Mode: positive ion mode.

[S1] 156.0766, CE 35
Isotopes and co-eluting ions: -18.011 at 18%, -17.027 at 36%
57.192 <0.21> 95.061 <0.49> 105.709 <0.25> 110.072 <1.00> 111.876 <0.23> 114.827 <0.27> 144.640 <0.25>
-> Ion C6H10N3O2+, likely [M+H]+ of C6H9N3O2; structure open. Class: Carboxylic acids and derivatives. Retention time: 1069 s.
Ranked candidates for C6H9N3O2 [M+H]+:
- histidine, NC(Cc1c[nH]cn1)C(=O)O (0.38)
- 3-Imidazolyl-alanine, NC(Cc1ncc[nH]1)C(=O)O (0.18)
- Cc1ncc(N)n1CC(=O)O (in silico) (0.05)
- none of these (0.39)
Assigned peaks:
- m/z 110.072 C5H8N3+ (loss of CH2O2)
- m/z 95.061 C5H7N2+ (loss of CH3NO2)

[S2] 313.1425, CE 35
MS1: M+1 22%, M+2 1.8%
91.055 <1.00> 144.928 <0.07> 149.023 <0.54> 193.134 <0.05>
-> Likely Benzyl butyl phthalate, CCCCOC(=O)c1ccccc1C(=O)OCc1ccccc1 or a close isomer (C19H20O4, [M+H]+). Class: Benzene and substituted derivatives. Retention time: 1106 s.
Ranked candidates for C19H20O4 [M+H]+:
- Benzyl butyl phthalate, CCCCOC(=O)c1ccccc1C(=O)OCc1ccccc1 (0.86)
- none of these (0.14)
Assigned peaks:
- m/z 149.023 C8H5O3+
- m/z 91.055 C7H7+

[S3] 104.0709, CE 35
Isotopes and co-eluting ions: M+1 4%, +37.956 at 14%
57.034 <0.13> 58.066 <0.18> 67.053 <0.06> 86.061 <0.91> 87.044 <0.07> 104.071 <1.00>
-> Tentatively 3-aminoisobutanoic acid, CC(CN)C(=O)O (C4H9NO2, [M+H]+). Retention time: 1087 s.
Ranked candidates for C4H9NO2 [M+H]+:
- 3-aminoisobutanoic acid, CC(CN)C(=O)O (0.62)
- none of these (0.38)
Assigned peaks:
- m/z 104.071 precursor
- m/z 87.044 C4H7O2+ (loss of NH3)
- m/z 86.061 C4H8NO+ (loss of H2O)
- m/z 58.066 C3H8N+ (loss of CH2O2)
- m/z 57.034 C3H5O+ (loss of CH5NO)

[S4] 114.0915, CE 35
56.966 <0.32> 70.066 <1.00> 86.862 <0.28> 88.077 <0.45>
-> Ion C6H12NO+, likely [M+H]+ of C6H11NO; structure open. This scan alone may not settle the call. The spectrum may be mixed. Retention time: 1102 s.
Ranked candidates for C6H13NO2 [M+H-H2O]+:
- 4-(2-Hydroxyethyl)morpholine, OCCN1CCOCC1 (0.13)
- none of these (0.87)
Assigned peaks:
- m/z 88.077 C4H10NO+ (loss of C2H2)
- m/z 70.066 C4H8N+ (loss of C2H4O)

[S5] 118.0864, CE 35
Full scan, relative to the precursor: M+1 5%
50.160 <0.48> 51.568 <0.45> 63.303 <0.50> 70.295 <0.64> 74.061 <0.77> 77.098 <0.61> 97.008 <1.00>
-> Ion formula probably C5H12NO2+. Some main peaks are unassigned, so the spectrum may be mixed. Retention time: 1091 s.

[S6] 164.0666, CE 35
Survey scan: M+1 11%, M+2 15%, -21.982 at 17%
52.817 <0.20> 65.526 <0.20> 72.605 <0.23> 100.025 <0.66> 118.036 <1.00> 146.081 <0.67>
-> Likely magnesium adduct ion: MgC6H10N3O+. Retention time: 1080 s.

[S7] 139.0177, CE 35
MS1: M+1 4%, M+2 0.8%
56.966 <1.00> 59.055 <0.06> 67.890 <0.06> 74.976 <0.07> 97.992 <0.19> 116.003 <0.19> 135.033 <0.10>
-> Likely calcium adduct ion: CaC4H7N2O+. This scan alone may not settle the call. Retention time: 1102 s.

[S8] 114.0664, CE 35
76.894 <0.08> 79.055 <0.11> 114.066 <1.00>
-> Ion formula C4H8N3O+; adduct and structure open. This scan alone may not settle the call. The spectrum may be mixed. Retention time: 1080 s.

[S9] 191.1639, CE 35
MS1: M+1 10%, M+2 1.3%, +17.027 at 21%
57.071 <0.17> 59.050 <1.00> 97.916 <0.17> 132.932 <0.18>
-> Ion C10H23O3+, likely [M+H]+ of C10H22O3; structure open. Retention time: 1098 s.
Ranked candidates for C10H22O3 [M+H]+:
- 3-(3-butoxypropoxy)propan-1-ol, CCCCOCCCOCCCO (in silico) (0.13)
- 3-[3-(2-methylpropoxy)propoxy]propan-1-ol, CC(C)COCCCOCCCO (0.04)
- none of these (0.83)
Assigned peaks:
- m/z 59.050 C3H7O+
- m/z 57.071 C4H9+

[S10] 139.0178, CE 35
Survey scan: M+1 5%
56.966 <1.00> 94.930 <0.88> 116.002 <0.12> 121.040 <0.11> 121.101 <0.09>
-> Reads as inorganic or metal-containing ion. Retention time: 1077 s.

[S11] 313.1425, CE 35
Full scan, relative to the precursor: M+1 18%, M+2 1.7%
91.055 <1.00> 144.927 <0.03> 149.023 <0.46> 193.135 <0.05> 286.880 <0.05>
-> Likely Benzyl butyl phthalate, CCCCOC(=O)c1ccccc1C(=O)OCc1ccccc1 or a close isomer (C19H20O4, [M+H]+). Class: Benzene and substituted derivatives. Retention time: 1080 s.
Ranked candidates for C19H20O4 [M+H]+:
- Benzyl butyl phthalate, CCCCOC(=O)c1ccccc1C(=O)OCc1ccccc1 (0.86)
- none of these (0.14)
Assigned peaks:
- m/z 149.023 C8H5O3+
- m/z 91.055 C7H7+

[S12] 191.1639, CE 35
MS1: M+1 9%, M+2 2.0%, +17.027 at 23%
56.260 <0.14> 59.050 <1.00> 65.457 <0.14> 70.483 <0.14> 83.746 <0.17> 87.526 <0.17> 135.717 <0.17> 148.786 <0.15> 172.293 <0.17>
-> Ion formula C10H23O3+; adduct and structure open. This scan alone may not settle the call. Some main peaks are unassigned, so the spectrum may be mixed. Retention time: 1073 s.

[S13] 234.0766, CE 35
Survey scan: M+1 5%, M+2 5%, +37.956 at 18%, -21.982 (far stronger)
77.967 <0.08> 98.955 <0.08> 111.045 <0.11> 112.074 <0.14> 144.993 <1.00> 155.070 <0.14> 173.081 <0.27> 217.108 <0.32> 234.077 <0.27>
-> Tentatively C[N+](C)(CCO)CCCS(=O)(=O)[O-] (C7H17NO4S, [M+Na]+). Class: Organic sulfonic acids and derivatives. Retention time: 1084 s.
Ranked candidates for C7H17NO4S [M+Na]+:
- C[N+](C)(CCO)CCCS(=O)(=O)[O-] (0.59)
- none of these (0.41)
Assigned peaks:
- m/z 234.077 precursor
- m/z 144.993 C3H6NaO3S+ (loss of C4H11NO)
- m/z 112.074 C4H11NNaO+
- m/z 111.045 C6H7O2+

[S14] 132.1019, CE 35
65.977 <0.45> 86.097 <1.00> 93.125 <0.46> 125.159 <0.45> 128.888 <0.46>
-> Ion C6H14NO2+, likely [M+H]+ of C6H13NO2; structure open. The spectrum may be mixed. Retention time: 1088 s.

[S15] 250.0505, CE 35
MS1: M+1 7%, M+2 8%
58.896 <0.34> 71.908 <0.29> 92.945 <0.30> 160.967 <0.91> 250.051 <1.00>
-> Reads as inorganic or metal-containing ion. Retention time: 1105 s.

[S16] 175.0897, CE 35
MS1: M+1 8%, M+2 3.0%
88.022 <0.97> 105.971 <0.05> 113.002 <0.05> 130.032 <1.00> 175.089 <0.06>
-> Ion C7H15N2OS+, likely [M+H]+ of C7H14N2OS; structure open. Retention time: 1098 s.
Assigned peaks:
- m/z 175.089 precursor
- m/z 130.032 C5H8NOS+ (loss of C2H7N)
- m/z 88.022 C3H6NS+ (loss of C4H9NO)

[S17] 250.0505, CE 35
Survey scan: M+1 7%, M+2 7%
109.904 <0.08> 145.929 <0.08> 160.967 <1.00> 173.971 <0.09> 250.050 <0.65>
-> Reads as inorganic or metal-containing ion. Retention time: 1084 s.

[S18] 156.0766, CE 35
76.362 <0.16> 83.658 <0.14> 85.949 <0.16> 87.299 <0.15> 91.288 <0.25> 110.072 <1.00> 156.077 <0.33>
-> Tentatively histidine, NC(Cc1c[nH]cn1)C(=O)O (C6H9N3O2, [M+H]+). Class: Carboxylic acids and derivatives. This scan alone may not settle the call. The spectrum may be mixed. Retention time: 1095 s.
Ranked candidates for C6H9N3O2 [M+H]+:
- histidine, NC(Cc1c[nH]cn1)C(=O)O (0.69)
- NC(Cc1cn2n1C2)C(=O)O (0.03)
- 2-amino-3-(4H-pyrazol-3-yl)propanoic acid, NC(CC1=NN=CC1)C(=O)O (0.03)
- none of these (0.25)
Assigned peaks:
- m/z 156.077 precursor
- m/z 110.072 C5H8N3+ (loss of CH2O2)

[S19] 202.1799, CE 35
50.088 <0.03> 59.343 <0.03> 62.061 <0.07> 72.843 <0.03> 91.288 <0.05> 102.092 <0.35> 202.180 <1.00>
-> Likely 4-Hydroxy-1-(2-hydroxyethyl)-2,2,6,6-tetramethylpiperidine, CC1(C)CC(O)CC(C)(C)N1CCO or a close isomer (C11H23NO2, [M+H]+). The spectrum may be mixed. Retention time: 1098 s.
Ranked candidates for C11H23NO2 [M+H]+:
- 4-Hydroxy-1-(2-hydroxyethyl)-2,2,6,6-tetramethylpiperidine, CC1(C)CC(O)CC(C)(C)N1CCO (0.35)
- none of these (0.65)
Assigned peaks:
- m/z 202.180 precursor
- m/z 102.092 C5H12NO+
- m/z 62.061 C2H8NO+

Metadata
Organism: Mus musculus
MS platform: Thermo Q Exactive Orbitrap
Run details: treatment: 13C-glucose infusion of dam for 3 hours; genotype: wild type dam; material: fetal brain; time: embryonic day 15; health: normal pregnancy (euglycemic); chromatography: HILIC; SeQuant ZIC-HILIC (150 x 2.1mm,5um)
Title: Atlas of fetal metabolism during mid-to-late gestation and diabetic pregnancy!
